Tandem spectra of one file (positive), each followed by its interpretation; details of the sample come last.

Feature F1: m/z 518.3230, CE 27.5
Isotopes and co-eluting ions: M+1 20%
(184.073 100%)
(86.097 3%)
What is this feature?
Probably LPC 18:3, C26H48NO7P, as [M+H]+. RT 267 s.

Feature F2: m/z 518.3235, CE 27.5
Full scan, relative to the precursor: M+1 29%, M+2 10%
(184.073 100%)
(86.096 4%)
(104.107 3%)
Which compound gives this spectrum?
Probably LPC 18:3, C26H48NO7P, as [M+H]+. RT 278 s.

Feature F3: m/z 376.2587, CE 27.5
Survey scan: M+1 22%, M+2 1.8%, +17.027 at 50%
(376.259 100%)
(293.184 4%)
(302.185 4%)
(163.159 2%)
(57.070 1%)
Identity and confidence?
Ion formula probably C21H34N3O3+. The call may need more than this one scan. RT 274 s.

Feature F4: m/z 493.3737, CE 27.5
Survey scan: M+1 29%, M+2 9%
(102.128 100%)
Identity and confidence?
Candidate ion formulas, none certain: C27H49N4O4+, score 0.72. Top candidate: [M+H]+ of C27H48N4O4. Small ions: 102.128 C6H16N+. RT 256 s.

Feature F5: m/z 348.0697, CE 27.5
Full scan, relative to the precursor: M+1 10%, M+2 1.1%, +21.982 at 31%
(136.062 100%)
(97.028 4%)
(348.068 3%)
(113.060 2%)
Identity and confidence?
[M+H]+ of C10H14N5O7P; a weak lead is adenosine 5'-monophosphate, Nc1ncnc2c1ncn2C1OC(COP(=O)(O)O)C(O)C1O or something close to it. RT 277 s.
Candidates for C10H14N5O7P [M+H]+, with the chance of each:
- adenosine 5'-monophosphate, Nc1ncnc2c1ncn2C1OC(COP(=O)(O)O)C(O)C1O, p=0.47
- 2'-Adenylic acid, Nc1ncnc2c1ncn2C1OC(CO)C(O)C1OP(=O)(O)O, p=0.06
- 3'-AMP, Nc1ncnc2c1ncn2C1OC(CO)C(OP(=O)(O)O)C1O, p=0.04
- Alpha-adenosine monophosphate, Nc1ncnc2ncn(C3OC(COP(=O)(O)O)C(O)C3O)c12, p=0.04
- something else, p=0.39
Peak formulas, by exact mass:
- 97.028: C5H5O2+
- 136.062: C5H6N5+
- 348.068: C10H15N5O7P+ (precursor)

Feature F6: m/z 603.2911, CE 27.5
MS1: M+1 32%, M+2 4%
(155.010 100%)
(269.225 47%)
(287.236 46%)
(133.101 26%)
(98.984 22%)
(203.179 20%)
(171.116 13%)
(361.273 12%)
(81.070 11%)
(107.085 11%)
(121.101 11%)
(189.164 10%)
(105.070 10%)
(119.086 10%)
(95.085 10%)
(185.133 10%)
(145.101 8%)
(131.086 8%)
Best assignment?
Ion formula probably C29H48O11P+. RT 262 s.
Peak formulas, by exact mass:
- 81.070: C6H9+
- 95.085: C7H11+
- 98.984: H4O4P+
- 105.070: C8H9+
- 107.085: C8H11+
- 119.086: C9H11+
- 121.101: C9H13+
- 131.086: C10H11+
- 133.101: C10H13+
- 145.101: C11H13+
- 155.010: C3H8O5P+
- 171.116: C13H15+
- 185.133: C14H17+
- 189.164: C14H21+
- 203.179: C15H23+
- 287.236: C20H31O+
- 361.273: C23H37O3+

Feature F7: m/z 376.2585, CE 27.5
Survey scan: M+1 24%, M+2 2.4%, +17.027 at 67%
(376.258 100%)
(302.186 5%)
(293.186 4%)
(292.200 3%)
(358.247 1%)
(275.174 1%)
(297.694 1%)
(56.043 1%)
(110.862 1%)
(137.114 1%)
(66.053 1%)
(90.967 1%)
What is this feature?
[M+H]+ of C21H33N3O3; a weak lead is CC(C)(C)C(=O)Nc1cc(NC(=O)C(C)(C)C)cc(NC(=O)C(C)(C)C)c1 or something close to it. RT 253 s.
Candidates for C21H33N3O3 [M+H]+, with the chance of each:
- CC(C)(C)C(=O)Nc1cc(NC(=O)C(C)(C)C)cc(NC(=O)C(C)(C)C)c1, p=0.33
- N-[3,5-bis(2-methylbutanoylamino)phenyl]-2-methylbutanamide, CCC(C)C(=O)Nc1cc(NC(=O)C(C)CC)cc(NC(=O)C(C)CC)c1, p=0.10
- CC(C)(C)C(=O)Nc1ccc(NC(=O)C(C)(C)C)c(NC(=O)C(C)(C)C)c1, p=0.03
- something else, p=0.54
Peak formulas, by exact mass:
- 293.186: C16H25N2O3+
- 302.186: C17H24N3O2+
- 358.247: C21H32N3O2+
- 376.258: C21H34N3O3+ (precursor)

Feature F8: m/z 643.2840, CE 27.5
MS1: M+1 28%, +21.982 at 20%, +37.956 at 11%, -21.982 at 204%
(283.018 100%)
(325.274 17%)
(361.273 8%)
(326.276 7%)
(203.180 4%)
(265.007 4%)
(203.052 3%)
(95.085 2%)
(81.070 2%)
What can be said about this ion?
Probably LPI 20:4, C29H49O12P, as [M+Na]+. RT 261 s.
Peak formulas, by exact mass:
- 203.180: C15H23+
- 283.018: C6H13NaO9P+
- 325.274: C20H37O3+
- 361.273: C23H37O3+

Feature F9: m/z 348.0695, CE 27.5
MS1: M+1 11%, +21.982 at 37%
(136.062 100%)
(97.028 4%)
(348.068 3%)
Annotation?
[M+H]+ of C10H14N5O7P; a weak lead is adenosine 5'-monophosphate, Nc1ncnc2c1ncn2C1OC(COP(=O)(O)O)C(O)C1O or something close to it. RT 256 s.
Candidates, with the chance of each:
- adenosine 5'-monophosphate, Nc1ncnc2c1ncn2C1OC(COP(=O)(O)O)C(O)C1O as [M+H]+, p=0.47
- 2'-Adenylic acid, Nc1ncnc2c1ncn2C1OC(CO)C(O)C1OP(=O)(O)O as [M+H]+, p=0.07
- 3'-AMP, Nc1ncnc2c1ncn2C1OC(CO)C(OP(=O)(O)O)C1O as [M+H]+, p=0.04
- Alpha-adenosine monophosphate, Nc1ncnc2ncn(C3OC(COP(=O)(O)O)C(O)C3O)c12 as [M+H]+, p=0.03
- Nc1ncnc2c1ncn2C1OC(CO)C(O[P+](O)(O)O)C1O as [M]+, p=0.03
- something else, p=0.36
Peak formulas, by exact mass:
- 97.028: C5H5O2+
- 136.062: C5H6N5+
- 348.068: C10H15N5O7P+ (precursor)

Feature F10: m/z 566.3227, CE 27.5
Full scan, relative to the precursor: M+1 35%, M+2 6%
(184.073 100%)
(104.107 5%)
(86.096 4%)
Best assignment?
Ion formula probably C30H49NO7P+. RT 266 s.
Peak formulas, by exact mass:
- 86.096: C5H12N+
- 104.107: C5H14NO+

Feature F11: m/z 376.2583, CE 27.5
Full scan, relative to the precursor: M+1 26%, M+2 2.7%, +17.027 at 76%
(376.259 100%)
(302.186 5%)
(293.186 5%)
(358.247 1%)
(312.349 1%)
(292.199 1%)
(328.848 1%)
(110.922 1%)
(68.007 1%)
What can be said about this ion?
[M+H]+ of C21H33N3O3; best candidate, uncertain: CC(C)(C)C(=O)Nc1cc(NC(=O)C(C)(C)C)cc(NC(=O)C(C)(C)C)c1. A better scan would help confirm this. RT 264 s.
Candidates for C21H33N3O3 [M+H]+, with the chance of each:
- CC(C)(C)C(=O)Nc1cc(NC(=O)C(C)(C)C)cc(NC(=O)C(C)(C)C)c1, p=0.51
- N-[3,5-bis(2-methylbutanoylamino)phenyl]-2-methylbutanamide, CCC(C)C(=O)Nc1cc(NC(=O)C(C)CC)cc(NC(=O)C(C)CC)c1, p=0.09
- CC(C)(C)C(=O)Nc1ccc(NC(=O)C(C)(C)C)c(NC(=O)C(C)(C)C)c1, p=0.03
- something else, p=0.37
Peak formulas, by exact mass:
- 293.186: C16H25N2O3+
- 302.186: C17H24N3O2+
- 376.259: C21H34N3O3+ (precursor)

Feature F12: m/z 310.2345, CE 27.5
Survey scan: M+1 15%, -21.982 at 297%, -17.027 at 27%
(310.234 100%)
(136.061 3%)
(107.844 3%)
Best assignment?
The ion is C16H33NNaO3+. This ion alone may not settle the call. RT 281 s.

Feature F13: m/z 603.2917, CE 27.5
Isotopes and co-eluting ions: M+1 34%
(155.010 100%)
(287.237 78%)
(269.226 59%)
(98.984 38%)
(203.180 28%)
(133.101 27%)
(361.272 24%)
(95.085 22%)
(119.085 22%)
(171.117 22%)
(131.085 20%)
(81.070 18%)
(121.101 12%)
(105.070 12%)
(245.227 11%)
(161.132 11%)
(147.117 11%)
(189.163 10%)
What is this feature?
Ion formula probably C29H48O11P+. RT 272 s.
Peak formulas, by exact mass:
- 81.070: C6H9+
- 95.085: C7H11+
- 98.984: H4O4P+
- 105.070: C8H9+
- 119.085: C9H11+
- 121.101: C9H13+
- 131.085: C10H11+
- 133.101: C10H13+
- 147.117: C11H15+
- 155.010: C3H8O5P+
- 161.132: C12H17+
- 171.117: C13H15+
- 189.163: C14H21+
- 203.180: C15H23+
- 245.227: C18H29+
- 269.226: C20H29+
- 287.237: C20H31O+
- 361.272: C23H37O3+

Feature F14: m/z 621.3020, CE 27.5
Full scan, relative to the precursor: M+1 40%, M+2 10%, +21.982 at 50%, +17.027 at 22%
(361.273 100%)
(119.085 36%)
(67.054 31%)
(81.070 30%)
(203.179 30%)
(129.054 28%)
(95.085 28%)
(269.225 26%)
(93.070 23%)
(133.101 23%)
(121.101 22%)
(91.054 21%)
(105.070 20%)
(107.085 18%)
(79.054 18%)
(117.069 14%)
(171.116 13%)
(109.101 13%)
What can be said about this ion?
Tentatively the lipid LPI 20:4 (C29H49O12P, [M+H]+). RT 261 s.
Peak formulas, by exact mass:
- 67.054: C5H7+
- 79.054: C6H7+
- 81.070: C6H9+
- 91.054: C7H7+
- 93.070: C7H9+
- 95.085: C7H11+
- 105.070: C8H9+
- 107.085: C8H11+
- 109.101: C8H13+
- 117.069: C9H9+
- 119.085: C9H11+
- 121.101: C9H13+
- 129.054: C6H9O3+
- 133.101: C10H13+
- 171.116: C13H15+
- 203.179: C15H23+
- 269.225: C20H29+
- 361.273: C23H37O3+

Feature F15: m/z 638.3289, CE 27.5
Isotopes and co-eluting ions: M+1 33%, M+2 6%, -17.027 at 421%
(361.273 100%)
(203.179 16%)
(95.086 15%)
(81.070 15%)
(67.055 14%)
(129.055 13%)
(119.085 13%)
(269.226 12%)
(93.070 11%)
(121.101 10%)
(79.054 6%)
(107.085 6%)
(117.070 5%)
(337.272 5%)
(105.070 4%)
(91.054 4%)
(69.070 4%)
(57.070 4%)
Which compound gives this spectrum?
Tentatively the lipid LPI 20:4 (C29H49O12P, [M+NH4]+). RT 273 s.
Peak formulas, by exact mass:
- 67.055: C5H7+
- 79.054: C6H7+
- 81.070: C6H9+
- 91.054: C7H7+
- 93.070: C7H9+
- 95.086: C7H11+
- 105.070: C8H9+
- 107.085: C8H11+
- 117.070: C9H9+
- 119.085: C9H11+
- 121.101: C9H13+
- 129.055: C6H9O3+
- 203.179: C15H23+
- 269.226: C20H29+
- 337.272: C21H37O3+
- 361.273: C23H37O3+

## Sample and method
Acquired on: Thermo Q Exactive Orbitrap
This injection: run type: pooled QC; method: positive mode; chromatography: Reversed phase; Imtakt Cadenza CD-C18 (150 x 2.1mm, 3um); genotype: WT; material: Heart; sample source: Heart
Project: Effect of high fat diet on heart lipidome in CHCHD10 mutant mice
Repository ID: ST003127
